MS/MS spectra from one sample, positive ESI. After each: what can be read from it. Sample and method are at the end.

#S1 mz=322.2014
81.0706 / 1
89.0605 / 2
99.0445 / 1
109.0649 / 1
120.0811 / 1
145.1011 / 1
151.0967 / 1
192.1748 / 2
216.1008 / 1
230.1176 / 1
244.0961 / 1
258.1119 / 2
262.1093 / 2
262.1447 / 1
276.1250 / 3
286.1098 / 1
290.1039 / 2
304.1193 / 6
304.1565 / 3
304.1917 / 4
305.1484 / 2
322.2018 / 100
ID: Tentative composition C18H28NO4+. It comes off at 232 s.

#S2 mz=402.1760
109.0651 / 20 "C7H9O+"
111.0444 / 26 "C6H7O2+"
137.0597 / 35 "C8H9O2+"
155.0703 / 63 "C8H11O3+"
167.0703 / 43 "C9H11O3+"
195.0652 / 64 "C10H11O4+"
213.0753 / 67 "C10H13O5+"
231.0856 / 100
243.1016 / 23 "C15H15O3+"
261.1125 / 24 "C15H17O4+"
275.1280 / 24 "C16H19O4+"
279.1230 / 20 "C15H19O5+"
289.1075 / 29 "C16H17O5+"
303.1231 / 35 "C17H19O5+"
307.1180 / 29 "C16H19O6+"
321.1336 / 53 "C17H21O6+"
331.1180 / 20 "C18H19O6+"
335.1129 / 23 "C17H19O7+"
339.1440 / 37 "C17H23O7+"
349.1284 / 54 "C18H21O7+"
367.1390 / 83 "C18H23O8+"
385.1513 / 31 "C18H25O9+"
ID: Likely formula C18H24O9 ([M+NH4]+, ion C18H28NO9+). It comes off at 270 s.

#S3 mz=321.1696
105.0703 / 35 "C8H9+"
123.0806 / 34 "C8H11O+"
145.1014 / 38
149.0597 / 51 "C9H9O2+"
157.1014 / 43 "C12H13+"
159.0805 / 36 "C11H11O+"
171.1172 / 42 "C13H15+"
173.0959 / 45 "C12H13O+"
187.1115 / 46 "C13H15O+"
201.0903 / 38
215.1062 / 57 "C14H15O2+"
229.1216 / 47
243.1033 / 34
257.1158 / 55
257.1531 / 33
261.1206 / 39
261.1494 / 94 "C16H21O3+"
275.1297 / 52
285.1492 / 42 "C18H21O3+"
289.1179 / 73
303.1267 / 66
303.1615 / 100
ID: The ion is C18H25O5+. It comes off at 297 s.

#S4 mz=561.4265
81.0342 / 2 "C5H5O+"
81.0707 / 3 "C6H9+"
83.0499 / 3 "C5H7O+"
93.0705 / 3 "C7H9+"
95.0498 / 3 "C6H7O+"
96.0814 / 4 "C6H10N+"
107.0861 / 3 "C8H11+"
109.0653 / 3 "C7H9O+"
119.0860 / 4 "C9H11+"
123.0808 / 3 "C8H11O+"
133.1015 / 2
135.0810 / 3 "C9H11O+"
153.1149 / 3
163.0753 / 3 "C10H11O2+"
177.0905 / 3 "C11H13O2+"
246.2216 / 6 "C17H28N+"
264.2325 / 15 "C17H30NO+"
508.3815 / 4 "C33H50NO3+"
525.4085 / 4
526.3883 / 7
543.4165 / 20 "C33H55N2O4+"
561.4268 / 100 "C33H57N2O5+ precursor"
ID: Likely formula C33H56N2O5 ([M+H]+, ion C33H57N2O5+). It comes off at 339 s.
Ranked candidates for C33H56N2O5 [M+H]+: CCCCCC1C=CC(CCCCCC(C(=O)O)C(O)CC(CNC)C2(O)CCC(CC3=CCN=C3)C2)C(O)C1, p=0.36 | C=CC=CC(C)C(OC(N)=O)C(C)C(O)C(C)CC(C)=CC(C)C(O)C(C)C=CCCC1NC(=O)C(C)CC1C, p=0.05 | not listed, p=0.59

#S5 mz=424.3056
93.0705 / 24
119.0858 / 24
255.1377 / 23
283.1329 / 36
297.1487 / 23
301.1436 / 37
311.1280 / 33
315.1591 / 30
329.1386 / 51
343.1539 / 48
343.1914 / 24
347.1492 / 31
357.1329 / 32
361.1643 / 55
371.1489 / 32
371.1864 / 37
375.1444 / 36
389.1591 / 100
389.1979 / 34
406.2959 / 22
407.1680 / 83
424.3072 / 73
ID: The ion is C24H42NO5+. This scan alone may not settle the call. Much of the strong signal is not assigned to this ion. It comes off at 395 s.

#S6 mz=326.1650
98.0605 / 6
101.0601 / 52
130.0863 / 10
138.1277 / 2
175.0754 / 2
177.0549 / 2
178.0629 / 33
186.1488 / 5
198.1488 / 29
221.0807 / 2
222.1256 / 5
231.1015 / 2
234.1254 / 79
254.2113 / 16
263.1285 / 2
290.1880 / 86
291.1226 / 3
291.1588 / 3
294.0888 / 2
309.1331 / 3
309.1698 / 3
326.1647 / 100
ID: Mass differences fit HCl to 290.1880. Small ions: 130.0863 C6H12NO2+, 101.0601 C5H9O2+, 98.0605 C5H8NO+. It comes off at 405 s.

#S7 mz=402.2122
95.0859 / 52 "C7H11+"
107.0857 / 60 "C8H11+"
119.0858 / 68 "C9H11+"
131.0857 / 58 "C10H11+"
133.1012 / 67
145.1016 / 55
215.1073 / 51 "C14H15O2+"
229.1223 / 83
247.1324 / 54
257.1178 / 49 "C16H17O3+"
275.1278 / 80 "C16H19O4+"
289.1435 / 73 "C17H21O4+"
307.1541 / 97 "C17H23O5+"
321.1325 / 56
335.1494 / 100 "C18H23O6+"
335.2348 / 74
344.2414 / 71
353.1248 / 61
353.1614 / 84 "C18H25O7+"
367.1796 / 84
384.2235 / 56
402.2107 / 62 "C19H32NO8+ precursor"
ID: Tentative composition C19H32NO8+. It comes off at 454 s.

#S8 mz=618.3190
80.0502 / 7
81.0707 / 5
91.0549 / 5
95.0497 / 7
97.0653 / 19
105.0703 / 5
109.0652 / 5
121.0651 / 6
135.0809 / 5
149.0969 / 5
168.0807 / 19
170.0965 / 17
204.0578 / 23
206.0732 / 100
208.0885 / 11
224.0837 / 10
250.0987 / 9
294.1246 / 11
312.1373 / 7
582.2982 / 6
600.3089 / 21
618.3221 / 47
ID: Ranked ion formulas (unconfirmed): C34H49ClNO7+, score 0.10. Mass differences fit H2O to 600.3089. Small ions: 170.0965 C12H12N+, 149.0969 C10H13O+, 135.0809 C9H11O+, 121.0651 C8H9O+, 109.0652 C7H9O+, 97.0653 C6H9O+, 95.0497 C6H7O+, 91.0549 C7H7+, 80.0502 C5H6N+. It comes off at 518 s.

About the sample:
Source given for the study: environmental samples
Acquired on: Q Exactive
Preparation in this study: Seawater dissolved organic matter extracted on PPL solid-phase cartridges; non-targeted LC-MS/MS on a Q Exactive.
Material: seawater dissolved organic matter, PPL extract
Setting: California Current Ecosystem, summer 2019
Extract: PPL solid-phase extraction
Data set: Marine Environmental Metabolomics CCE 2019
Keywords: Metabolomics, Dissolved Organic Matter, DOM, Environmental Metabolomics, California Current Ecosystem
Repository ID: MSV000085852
